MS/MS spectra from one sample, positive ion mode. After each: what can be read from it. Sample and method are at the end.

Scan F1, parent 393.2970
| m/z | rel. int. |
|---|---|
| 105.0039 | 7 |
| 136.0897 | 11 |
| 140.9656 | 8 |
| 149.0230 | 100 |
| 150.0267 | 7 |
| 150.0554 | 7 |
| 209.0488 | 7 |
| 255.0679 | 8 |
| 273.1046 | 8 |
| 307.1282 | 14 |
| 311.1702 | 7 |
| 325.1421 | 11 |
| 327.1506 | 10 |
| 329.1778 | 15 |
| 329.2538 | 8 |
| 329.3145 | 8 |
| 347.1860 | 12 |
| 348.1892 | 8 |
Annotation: Formula: undetermined. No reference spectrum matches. Retention time: 22 s.

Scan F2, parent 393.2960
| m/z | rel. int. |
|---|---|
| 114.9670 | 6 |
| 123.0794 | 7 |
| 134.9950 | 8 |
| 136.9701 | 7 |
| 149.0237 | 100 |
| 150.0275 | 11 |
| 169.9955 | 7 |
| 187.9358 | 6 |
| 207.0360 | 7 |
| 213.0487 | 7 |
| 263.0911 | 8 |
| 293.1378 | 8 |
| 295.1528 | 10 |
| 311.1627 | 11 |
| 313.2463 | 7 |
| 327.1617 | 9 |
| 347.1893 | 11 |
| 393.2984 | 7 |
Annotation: Tentative composition C22H42NaO4+. The call may need more than this one scan. Retention time: 38 s.

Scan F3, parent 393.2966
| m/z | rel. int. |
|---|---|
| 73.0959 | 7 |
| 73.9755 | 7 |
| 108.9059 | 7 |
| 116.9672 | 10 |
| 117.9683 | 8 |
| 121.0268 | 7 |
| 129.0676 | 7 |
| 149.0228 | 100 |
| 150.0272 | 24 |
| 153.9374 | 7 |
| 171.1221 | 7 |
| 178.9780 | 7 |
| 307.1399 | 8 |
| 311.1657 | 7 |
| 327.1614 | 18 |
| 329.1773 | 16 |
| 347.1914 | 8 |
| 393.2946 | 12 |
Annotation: Formula: undetermined. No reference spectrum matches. Retention time: 70 s.

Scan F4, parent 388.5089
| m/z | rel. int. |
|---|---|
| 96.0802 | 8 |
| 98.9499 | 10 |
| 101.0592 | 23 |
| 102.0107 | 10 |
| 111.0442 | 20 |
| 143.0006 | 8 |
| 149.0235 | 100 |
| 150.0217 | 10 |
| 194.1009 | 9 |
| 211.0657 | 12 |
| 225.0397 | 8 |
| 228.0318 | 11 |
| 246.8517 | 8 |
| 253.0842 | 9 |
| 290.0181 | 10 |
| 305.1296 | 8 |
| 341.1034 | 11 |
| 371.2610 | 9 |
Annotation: Fragments with one fitting formula: 111.0442 C6H7O2+, 96.0802 C6H10N+. Formula: undetermined. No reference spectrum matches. Retention time: 83 s.

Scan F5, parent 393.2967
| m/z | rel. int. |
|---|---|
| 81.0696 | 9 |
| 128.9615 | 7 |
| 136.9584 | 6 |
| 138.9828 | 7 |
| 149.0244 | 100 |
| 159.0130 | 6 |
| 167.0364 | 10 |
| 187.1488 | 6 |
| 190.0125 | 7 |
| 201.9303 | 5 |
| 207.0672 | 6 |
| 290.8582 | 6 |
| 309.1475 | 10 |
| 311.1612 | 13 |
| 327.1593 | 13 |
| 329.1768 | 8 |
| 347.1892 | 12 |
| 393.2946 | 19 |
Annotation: Fragments with one fitting formula: 81.0696 C6H9+. Formula: undetermined. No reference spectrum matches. Retention time: 103 s.

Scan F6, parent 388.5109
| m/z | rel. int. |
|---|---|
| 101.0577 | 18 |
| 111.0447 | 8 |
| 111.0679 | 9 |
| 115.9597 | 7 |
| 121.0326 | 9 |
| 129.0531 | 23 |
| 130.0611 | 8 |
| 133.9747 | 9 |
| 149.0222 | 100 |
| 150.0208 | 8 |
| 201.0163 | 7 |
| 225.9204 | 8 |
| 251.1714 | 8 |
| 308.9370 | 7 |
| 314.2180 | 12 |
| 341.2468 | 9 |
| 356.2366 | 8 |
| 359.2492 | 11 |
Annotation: Fragments with one fitting formula: 111.0447 C6H7O2+. Formula: undetermined. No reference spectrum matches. Retention time: 111 s.

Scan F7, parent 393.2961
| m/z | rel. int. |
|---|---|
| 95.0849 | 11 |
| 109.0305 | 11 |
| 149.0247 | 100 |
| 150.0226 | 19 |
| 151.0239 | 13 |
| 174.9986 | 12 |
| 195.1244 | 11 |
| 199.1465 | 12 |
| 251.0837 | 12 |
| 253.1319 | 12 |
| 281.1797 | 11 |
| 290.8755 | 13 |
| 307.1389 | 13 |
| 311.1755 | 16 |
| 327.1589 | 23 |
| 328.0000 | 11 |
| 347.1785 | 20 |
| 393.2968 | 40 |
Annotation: Fragments with one fitting formula: 95.0849 C7H11+. Formula: undetermined. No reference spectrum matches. Retention time: 199 s.

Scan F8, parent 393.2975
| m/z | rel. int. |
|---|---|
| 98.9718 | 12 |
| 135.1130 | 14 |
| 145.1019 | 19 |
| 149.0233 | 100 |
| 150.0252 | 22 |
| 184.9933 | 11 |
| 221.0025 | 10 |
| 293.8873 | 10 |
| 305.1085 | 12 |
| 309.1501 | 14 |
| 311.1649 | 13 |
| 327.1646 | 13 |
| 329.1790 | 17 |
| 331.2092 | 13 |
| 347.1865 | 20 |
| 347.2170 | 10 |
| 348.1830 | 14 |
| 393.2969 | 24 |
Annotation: Tentative composition C22H42NaO4+. The call may need more than this one scan. Some main peaks are unassigned, so the spectrum may be mixed. Retention time: 262 s.

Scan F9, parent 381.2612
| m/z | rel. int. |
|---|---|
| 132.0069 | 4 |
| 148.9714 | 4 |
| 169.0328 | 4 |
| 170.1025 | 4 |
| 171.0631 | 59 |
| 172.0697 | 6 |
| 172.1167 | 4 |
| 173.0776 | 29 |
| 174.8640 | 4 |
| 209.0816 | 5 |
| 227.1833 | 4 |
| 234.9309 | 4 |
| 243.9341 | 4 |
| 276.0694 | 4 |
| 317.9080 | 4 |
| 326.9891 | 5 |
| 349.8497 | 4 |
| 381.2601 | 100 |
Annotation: Fragments with one fitting formula: 170.1025 C6H12N5O+. Formula: undetermined. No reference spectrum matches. Retention time: 348 s.

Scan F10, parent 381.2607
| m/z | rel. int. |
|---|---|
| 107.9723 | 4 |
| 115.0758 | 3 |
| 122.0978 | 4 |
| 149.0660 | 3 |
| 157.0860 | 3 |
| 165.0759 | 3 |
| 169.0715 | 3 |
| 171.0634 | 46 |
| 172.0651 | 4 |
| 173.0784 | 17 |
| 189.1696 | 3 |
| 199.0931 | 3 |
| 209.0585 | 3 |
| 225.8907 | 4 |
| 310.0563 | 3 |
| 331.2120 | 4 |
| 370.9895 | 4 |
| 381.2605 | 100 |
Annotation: Fragments with one fitting formula: 157.0860 C8H13O3+, 115.0758 C6H11O2+. Formula: undetermined. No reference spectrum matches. Retention time: 351 s.

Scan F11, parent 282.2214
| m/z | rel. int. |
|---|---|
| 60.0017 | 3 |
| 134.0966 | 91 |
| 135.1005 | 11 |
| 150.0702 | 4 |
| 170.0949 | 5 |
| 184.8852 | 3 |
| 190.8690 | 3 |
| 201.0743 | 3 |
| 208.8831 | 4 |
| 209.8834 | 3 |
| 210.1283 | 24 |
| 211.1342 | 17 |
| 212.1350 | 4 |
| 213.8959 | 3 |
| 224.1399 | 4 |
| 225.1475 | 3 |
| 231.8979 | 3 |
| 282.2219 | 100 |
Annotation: Tentatively DBDPA, CC(C)(C)c1ccc(Nc2ccc(C(C)(C)C)cc2)cc1 or a related isomer (C20H27N, [M+H]+). A better scan would help confirm this. Retention time: 503 s.
Ranked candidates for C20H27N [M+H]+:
DBDPA, CC(C)(C)c1ccc(Nc2ccc(C(C)(C)C)cc2)cc1: 0.35
N-phenyl-4-(2,4,4-trimethylpentan-2-yl)aniline, CC(C)(C)CC(C)(C)c1ccc(Nc2ccccc2)cc1: 0.16
other: 0.49
Peak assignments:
134.0966 C9H12N+ (loss of C11H16)
210.1283 C15H16N+ (loss of C5H12)
211.1342 C15H17N+•
282.2219 precursor

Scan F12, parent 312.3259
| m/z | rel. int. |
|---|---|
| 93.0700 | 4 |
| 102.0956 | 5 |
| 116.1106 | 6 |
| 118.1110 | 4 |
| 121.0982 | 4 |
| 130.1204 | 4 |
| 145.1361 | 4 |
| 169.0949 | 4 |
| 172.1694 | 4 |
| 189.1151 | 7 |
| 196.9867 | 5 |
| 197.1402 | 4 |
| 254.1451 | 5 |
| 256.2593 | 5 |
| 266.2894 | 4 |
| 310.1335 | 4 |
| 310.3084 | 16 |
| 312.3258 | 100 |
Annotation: Tentative composition C20H42NO+. Retention time: 550 s.

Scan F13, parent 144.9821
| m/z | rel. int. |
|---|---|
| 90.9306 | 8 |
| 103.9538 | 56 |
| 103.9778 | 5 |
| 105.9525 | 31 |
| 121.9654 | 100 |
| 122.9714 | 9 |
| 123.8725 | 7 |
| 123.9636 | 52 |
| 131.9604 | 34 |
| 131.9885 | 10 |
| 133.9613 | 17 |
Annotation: Likely inorganic or metal-containing ion. Retention time: 551 s.

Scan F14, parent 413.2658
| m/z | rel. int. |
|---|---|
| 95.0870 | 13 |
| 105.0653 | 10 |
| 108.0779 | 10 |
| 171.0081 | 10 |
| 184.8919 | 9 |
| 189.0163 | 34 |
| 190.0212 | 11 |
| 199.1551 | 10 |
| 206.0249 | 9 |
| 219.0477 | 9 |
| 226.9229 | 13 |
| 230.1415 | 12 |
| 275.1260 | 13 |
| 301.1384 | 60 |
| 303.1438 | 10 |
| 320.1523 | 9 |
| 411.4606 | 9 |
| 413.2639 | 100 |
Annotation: Composition C24H38NaO4+; not identified further. Retention time: 561 s.

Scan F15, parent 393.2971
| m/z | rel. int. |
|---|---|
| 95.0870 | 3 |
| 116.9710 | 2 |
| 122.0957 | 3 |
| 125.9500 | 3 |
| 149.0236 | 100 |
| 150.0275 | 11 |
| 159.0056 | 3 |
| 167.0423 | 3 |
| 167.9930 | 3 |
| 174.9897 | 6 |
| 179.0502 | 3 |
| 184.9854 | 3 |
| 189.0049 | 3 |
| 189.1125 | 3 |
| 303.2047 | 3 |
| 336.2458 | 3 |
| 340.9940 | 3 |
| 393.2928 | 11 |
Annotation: Tentative composition C22H42NaO4+. The call may need more than this one scan. Retention time: 561 s.

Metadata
Instrument: maXis
Preparation in this study: 137 standards mixed equimolar at 10 uM, diluted 1:10 to 100 pM, injected in triplicate with washes; Bruker maXis, positive mode.
This injection: run type: standard; method: maXis, positive mode; dose: 1nM; material: 137 standards mixture
Project: 137 Standards maXis No Background Positive
